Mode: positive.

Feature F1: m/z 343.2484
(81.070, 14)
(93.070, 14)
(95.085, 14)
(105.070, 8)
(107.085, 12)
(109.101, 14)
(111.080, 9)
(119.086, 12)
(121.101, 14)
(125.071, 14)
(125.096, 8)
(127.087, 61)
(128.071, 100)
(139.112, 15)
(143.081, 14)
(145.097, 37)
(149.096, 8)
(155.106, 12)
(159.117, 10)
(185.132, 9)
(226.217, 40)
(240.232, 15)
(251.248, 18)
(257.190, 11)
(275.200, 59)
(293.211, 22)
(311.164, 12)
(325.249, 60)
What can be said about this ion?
Composition C19H35O5+; not identified further. This scan alone may not settle the call. Some main peaks are unassigned, so the spectrum may be mixed. tR 9.6 min.

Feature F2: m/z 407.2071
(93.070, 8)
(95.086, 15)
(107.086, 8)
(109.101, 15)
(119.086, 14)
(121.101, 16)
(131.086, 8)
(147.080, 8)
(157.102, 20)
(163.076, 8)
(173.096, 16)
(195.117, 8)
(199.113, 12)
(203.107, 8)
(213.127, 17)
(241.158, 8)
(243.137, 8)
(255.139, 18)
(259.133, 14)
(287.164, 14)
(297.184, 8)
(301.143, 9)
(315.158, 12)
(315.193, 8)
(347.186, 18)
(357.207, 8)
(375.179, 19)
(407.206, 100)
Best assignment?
Ion formula probably C22H31O7+. (p = 0.81). tR 9.6 min.

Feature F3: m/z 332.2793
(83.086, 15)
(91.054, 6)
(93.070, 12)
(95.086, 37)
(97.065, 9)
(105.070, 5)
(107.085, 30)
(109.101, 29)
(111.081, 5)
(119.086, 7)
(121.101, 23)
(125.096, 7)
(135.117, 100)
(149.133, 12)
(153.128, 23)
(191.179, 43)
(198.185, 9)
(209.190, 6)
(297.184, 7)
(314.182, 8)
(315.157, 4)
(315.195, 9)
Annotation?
Likely formula C18H34O4 ([M+NH4]+, ion C18H38NO4+). (p = 0.88). tR 9.6 min.
Possible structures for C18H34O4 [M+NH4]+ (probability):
CC(C)CC(C)(C#CC(C)(CC(C)C)OCCO)OCCO 29%
other 71%

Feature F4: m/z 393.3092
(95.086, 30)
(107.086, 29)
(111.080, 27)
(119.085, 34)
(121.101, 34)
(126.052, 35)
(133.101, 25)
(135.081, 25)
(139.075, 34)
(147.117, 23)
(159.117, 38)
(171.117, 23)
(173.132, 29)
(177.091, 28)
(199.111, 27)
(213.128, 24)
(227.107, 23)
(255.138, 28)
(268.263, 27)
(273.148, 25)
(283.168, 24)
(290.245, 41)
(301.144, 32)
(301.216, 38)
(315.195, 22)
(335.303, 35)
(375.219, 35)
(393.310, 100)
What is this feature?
Tentatively Myristamidopropyl betaine, CCCCCCCCCCCCCC(=O)NCCC[N+](C)(C)CC(=O)[O-] or a related isomer (C21H42N2O3, [M+Na]+). This scan alone may not settle the call. (p = 0.60). tR 9.6 min.
Possible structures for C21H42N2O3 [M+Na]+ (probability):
Myristamidopropyl betaine, CCCCCCCCCCCCCC(=O)NCCC[N+](C)(C)CC(=O)[O-] 60%
other 40%

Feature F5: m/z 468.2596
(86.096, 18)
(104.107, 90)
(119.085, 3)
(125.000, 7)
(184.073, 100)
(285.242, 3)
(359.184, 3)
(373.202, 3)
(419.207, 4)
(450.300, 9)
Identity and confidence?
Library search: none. Ranked ion formulas (unconfirmed): C24H38NO8+ (score 0.66, explains 87%). Small ions: 104.107 C5H14NO+, 86.096 C5H12N+. tR 9.7 min.

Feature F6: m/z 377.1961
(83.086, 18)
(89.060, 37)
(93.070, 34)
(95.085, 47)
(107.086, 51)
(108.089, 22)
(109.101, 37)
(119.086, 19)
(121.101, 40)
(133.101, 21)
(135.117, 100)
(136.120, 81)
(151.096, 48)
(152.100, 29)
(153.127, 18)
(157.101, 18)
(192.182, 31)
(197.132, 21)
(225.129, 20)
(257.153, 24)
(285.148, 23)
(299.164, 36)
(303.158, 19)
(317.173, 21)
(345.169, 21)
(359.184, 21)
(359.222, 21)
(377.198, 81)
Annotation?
Likely formula C21H28O6 ([M+H]+, ion C21H29O6+). (p = 0.83). tR 9.7 min.

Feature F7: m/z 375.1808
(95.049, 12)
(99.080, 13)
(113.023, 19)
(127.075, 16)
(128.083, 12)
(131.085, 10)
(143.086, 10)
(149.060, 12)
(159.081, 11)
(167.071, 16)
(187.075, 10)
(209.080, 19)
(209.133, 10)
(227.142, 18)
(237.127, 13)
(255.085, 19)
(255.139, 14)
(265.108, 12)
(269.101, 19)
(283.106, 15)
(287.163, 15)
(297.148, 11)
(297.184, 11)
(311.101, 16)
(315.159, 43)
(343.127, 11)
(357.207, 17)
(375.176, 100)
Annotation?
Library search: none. Formula: undetermined. Neutral losses: C2H4O2 to 315.159. Small ions: 167.071 C9H11O3+, 127.075 C7H11O2+, 113.023 C5H5O3+. tR 9.7 min.

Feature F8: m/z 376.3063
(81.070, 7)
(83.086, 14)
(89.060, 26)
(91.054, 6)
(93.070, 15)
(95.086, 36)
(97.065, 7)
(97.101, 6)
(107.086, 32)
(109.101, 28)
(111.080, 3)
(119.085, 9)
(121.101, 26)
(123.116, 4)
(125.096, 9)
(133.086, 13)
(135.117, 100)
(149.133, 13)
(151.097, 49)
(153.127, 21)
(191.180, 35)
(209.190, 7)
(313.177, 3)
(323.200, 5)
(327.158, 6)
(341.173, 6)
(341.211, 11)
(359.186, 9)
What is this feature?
Likely formula C20H38O5 ([M+NH4]+, ion C20H42NO5+). (p = 0.89). tR 9.7 min.

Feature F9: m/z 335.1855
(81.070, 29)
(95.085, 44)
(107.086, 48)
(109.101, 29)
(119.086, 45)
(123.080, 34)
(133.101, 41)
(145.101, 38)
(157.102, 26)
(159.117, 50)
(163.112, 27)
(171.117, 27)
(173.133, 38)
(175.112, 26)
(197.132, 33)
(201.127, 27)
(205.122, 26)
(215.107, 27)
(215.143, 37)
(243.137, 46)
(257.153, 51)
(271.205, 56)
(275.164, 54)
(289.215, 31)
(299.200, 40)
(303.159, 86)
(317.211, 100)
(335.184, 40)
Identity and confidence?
Composition C19H27O5+; not identified further. (p = 1.00). tR 9.8 min.

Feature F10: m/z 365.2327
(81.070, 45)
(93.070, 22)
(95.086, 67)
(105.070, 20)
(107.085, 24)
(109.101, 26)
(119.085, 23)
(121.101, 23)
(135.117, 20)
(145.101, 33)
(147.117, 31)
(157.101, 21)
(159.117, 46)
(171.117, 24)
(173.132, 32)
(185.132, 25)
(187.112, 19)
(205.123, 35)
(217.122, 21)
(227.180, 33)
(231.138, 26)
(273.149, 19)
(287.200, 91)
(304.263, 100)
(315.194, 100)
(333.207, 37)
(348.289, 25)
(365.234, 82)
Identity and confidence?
Likely formula C21H32O5 ([M+H]+, ion C21H33O5+). (p = 0.78). tR 9.8 min.

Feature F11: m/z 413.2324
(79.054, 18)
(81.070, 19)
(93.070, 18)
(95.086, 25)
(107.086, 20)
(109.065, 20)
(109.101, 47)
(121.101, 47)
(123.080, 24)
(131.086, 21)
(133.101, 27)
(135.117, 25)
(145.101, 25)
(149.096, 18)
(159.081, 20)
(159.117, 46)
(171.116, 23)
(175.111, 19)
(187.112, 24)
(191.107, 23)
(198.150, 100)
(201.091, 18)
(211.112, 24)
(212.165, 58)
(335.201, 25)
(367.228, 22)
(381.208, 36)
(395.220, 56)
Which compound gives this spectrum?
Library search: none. Formula: undetermined. Neutral losses: CH2O2 to 367.228. Small ions: 159.117 C12H15+, 121.101 C9H13+, 109.101 C8H13+. tR 9.8 min.

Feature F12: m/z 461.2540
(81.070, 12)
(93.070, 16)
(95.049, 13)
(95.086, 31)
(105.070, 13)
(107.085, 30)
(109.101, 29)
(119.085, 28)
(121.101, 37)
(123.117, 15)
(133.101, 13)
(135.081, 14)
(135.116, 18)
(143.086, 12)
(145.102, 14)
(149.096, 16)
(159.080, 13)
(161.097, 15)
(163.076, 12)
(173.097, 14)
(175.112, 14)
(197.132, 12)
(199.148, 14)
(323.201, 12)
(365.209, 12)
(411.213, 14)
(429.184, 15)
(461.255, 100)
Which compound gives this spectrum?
Likely formula C26H36O7 ([M+H]+, ion C26H37O7+). (p = 0.83). tR 9.8 min.

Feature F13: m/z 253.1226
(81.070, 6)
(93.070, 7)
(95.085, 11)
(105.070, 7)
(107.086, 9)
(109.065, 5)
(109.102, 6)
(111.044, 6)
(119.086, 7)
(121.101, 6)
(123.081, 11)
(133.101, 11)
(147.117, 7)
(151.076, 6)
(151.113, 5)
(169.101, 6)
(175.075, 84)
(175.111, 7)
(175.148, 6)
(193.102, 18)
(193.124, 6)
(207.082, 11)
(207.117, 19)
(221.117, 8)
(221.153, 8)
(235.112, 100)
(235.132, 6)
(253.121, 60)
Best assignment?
Composition C17H17O2+; not identified further. This scan alone may not settle the call. (p = 0.95). tR 9.8 min.

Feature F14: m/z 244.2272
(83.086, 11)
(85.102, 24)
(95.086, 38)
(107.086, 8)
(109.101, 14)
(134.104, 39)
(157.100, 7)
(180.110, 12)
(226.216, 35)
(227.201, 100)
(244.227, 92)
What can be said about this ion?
Tentatively N-(3-hydroxypropyl)undecanamide, CCCCCCCCCCC(=O)NCCCO or a related isomer (C14H29NO2, [M+H]+). Likely class: Organonitrogen compounds. (p = 0.52). tR 9.8 min.
Possible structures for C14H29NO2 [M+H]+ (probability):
N-lauroylethanolamine, CCCCCCCCCCCC(=O)NCCO 30%
N-(3-hydroxypropyl)undecanamide, CCCCCCCCCCC(=O)NCCCO 11%
2-aminoethyl dodecanoate, CCCCCCCCCCCC(=O)OCCN 5%
other 54%

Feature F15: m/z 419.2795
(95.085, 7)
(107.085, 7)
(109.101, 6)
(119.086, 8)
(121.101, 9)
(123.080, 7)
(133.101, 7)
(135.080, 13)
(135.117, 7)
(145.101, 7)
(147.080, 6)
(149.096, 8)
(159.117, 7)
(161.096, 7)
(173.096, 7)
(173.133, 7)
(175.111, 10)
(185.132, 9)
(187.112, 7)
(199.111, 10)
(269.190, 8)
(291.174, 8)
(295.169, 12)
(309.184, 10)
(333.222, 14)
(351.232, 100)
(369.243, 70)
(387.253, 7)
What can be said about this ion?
Likely formula C25H38O5 ([M+H]+, ion C25H39O5+). (p = 0.88). tR 9.8 min.

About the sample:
Source given for the study: environmental samples
Mass spectrometer: Q Exactive
Run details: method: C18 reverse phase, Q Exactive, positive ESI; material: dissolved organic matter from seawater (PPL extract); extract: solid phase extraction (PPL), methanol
Project: Lab ETNP 2017 and 2018
Keywords: DOM, marine metabolomes
